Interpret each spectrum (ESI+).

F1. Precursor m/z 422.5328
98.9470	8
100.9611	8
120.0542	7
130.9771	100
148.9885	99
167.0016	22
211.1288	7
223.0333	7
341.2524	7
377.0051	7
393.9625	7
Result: Reads as inorganic or metal-containing ion. Confidence 0.80. Retention 5.0 min.

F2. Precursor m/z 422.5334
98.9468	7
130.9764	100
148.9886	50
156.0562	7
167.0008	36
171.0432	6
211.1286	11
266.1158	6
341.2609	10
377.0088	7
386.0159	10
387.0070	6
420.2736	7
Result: Reads as inorganic or metal-containing ion. Confidence 0.80. Retention 5.0 min.

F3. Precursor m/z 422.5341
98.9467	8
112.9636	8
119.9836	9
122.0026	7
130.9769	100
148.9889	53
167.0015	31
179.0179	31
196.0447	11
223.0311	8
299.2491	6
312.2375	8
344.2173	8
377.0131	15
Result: Reads as inorganic or metal-containing ion. A better scan would help confirm this. Confidence 0.77. Retention 5.0 min.

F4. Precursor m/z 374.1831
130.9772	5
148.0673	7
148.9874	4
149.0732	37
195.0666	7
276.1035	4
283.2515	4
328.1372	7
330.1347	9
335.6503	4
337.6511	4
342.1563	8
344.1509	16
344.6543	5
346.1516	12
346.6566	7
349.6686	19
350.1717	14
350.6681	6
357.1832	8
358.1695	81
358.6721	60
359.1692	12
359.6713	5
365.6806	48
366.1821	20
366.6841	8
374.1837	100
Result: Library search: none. Formula: undetermined. Neutral losses: C2H4 to 346.1516, CH4O to 342.1563. Retention 5.4 min.

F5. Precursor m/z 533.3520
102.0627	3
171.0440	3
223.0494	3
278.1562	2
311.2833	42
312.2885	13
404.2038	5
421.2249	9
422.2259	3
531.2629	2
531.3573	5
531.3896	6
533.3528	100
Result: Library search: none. Formula candidates: C26H56NaO5P2+ 0.11. Retention 5.5 min.

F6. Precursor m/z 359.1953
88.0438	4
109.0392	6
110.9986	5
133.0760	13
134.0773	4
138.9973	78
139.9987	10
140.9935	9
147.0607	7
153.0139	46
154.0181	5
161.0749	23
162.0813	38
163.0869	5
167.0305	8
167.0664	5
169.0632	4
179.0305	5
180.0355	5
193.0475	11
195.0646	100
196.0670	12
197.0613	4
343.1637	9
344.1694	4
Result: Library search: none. Formula: undetermined. Low-mass fragments fit 133.0760 C8H9N2+, 109.0392 C5H5N2O+. Retention 5.6 min.

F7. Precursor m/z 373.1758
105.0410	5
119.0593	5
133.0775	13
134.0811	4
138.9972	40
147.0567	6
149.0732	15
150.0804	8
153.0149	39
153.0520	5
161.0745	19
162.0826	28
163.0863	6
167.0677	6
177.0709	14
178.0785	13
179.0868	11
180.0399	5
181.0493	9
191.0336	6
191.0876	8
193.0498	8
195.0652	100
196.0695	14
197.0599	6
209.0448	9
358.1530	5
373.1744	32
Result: Best ion formula, uncertain: C20H25N2O5+. This ion alone may not settle the call. Retention 5.6 min.

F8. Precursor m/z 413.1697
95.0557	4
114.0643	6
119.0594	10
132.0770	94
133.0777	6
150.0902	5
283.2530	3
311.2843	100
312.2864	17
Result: Best ion formula, uncertain: C20H26N2NaO6+. This ion alone may not settle the call. Some main peaks are unassigned, so the spectrum may be mixed. Retention 5.7 min.

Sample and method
Sample origin: Micrococcus sp.
Acquired on: impact HD
Sample: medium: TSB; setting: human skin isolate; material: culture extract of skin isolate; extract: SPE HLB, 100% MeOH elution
Title: Human Skin Microbiome Isolates
MassIVE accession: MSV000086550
